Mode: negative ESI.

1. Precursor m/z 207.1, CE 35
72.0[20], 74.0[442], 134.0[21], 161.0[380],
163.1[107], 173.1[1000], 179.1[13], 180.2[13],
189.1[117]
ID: Best ion formula, uncertain: C10H11N2OS-. Possibly formed in the source. Observed at 1542 s.

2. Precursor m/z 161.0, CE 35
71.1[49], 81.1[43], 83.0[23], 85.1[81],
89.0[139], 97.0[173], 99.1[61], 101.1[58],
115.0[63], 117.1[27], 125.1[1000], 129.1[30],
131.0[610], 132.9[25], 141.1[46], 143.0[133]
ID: Best ion formula, uncertain: C6H3Cl2O-. Possibly formed in the source. Observed at 1543 s.

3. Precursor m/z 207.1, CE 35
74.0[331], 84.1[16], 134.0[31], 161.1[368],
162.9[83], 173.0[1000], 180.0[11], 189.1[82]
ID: Best ion formula, uncertain: C10H11N2OS-. Possibly formed in the source. Observed at 1543 s.

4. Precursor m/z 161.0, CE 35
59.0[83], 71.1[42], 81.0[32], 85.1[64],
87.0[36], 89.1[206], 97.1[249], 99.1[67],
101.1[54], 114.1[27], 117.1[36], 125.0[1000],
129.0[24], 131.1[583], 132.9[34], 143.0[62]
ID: Best ion formula, uncertain: C6H3Cl2O-. Possibly formed in the source. Observed at 1545 s.

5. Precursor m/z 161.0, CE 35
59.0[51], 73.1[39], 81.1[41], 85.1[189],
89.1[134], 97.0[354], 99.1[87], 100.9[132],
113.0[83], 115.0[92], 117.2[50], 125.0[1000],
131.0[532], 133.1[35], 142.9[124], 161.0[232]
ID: Best ion formula, uncertain: C6H3Cl2O-. Possibly formed in the source. Observed at 1547 s.

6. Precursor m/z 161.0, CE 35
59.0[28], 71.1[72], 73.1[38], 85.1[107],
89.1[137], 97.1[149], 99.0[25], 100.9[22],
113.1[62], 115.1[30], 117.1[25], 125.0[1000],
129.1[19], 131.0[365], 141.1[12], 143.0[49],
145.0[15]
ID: Best ion formula, uncertain: C6H3Cl2O-. Possibly formed in the source. Observed at 1550 s.

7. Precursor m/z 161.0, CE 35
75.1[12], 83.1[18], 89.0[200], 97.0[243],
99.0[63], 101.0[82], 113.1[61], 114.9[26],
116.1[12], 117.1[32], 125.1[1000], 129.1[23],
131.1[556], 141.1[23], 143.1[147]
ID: The ion is C6H3Cl2O-. Possibly formed in the source. Observed at 1552 s.

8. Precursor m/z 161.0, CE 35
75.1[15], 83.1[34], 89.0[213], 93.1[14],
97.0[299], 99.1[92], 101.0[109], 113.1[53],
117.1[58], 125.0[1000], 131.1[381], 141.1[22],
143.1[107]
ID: The ion is C6H3Cl2O-. Possibly formed in the source. Observed at 1554 s.

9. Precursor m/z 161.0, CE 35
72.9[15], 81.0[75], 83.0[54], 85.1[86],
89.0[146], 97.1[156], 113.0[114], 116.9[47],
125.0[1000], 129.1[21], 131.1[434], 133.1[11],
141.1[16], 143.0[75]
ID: Best ion formula, uncertain: C6H3Cl2O-. Possibly formed in the source. Observed at 1555 s.

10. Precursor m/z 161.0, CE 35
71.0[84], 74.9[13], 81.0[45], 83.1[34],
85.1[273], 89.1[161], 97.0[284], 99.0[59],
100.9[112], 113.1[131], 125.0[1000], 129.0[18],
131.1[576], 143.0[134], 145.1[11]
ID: Best ion formula, uncertain: C6H3Cl2O-. Possibly formed in the source. Observed at 1557 s.

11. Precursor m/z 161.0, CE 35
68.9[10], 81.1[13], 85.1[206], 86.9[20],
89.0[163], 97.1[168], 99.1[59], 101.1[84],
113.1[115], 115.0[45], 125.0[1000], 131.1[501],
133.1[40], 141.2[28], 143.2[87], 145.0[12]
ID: Best ion formula, uncertain: C6H3Cl2O-. Possibly formed in the source. Observed at 1559 s.

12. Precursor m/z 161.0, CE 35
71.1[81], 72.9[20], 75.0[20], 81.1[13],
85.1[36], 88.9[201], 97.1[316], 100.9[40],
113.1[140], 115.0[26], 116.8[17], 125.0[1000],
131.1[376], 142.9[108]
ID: Best ion formula, uncertain: C6H3Cl2O-. Possibly formed in the source. Observed at 1561 s.

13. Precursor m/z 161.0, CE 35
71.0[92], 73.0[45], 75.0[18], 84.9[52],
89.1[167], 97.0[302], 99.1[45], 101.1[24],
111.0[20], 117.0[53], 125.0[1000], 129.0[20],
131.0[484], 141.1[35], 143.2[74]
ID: Best ion formula, uncertain: C6H3Cl2O-. Possibly formed in the source. Observed at 1563 s.

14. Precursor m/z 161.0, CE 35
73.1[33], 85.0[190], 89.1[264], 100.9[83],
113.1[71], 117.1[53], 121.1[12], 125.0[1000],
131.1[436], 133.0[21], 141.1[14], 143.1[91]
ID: Best ion formula, uncertain: C6H3Cl2O-. Possibly formed in the source. Observed at 1564 s.

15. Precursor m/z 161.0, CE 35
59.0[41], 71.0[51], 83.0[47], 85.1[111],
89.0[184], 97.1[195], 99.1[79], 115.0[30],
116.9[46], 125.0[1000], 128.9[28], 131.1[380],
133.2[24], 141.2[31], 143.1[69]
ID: Best ion formula, uncertain: C6H3Cl2O-. Possibly formed in the source. Observed at 1568 s.

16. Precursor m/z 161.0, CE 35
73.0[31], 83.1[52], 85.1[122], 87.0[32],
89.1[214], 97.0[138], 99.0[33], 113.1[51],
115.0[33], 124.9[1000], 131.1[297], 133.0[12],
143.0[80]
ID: Best ion formula, uncertain: C6H3Cl2O-. Possibly formed in the source. Observed at 1570 s.

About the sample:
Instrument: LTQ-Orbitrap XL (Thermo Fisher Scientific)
Sample: blank injection
Study: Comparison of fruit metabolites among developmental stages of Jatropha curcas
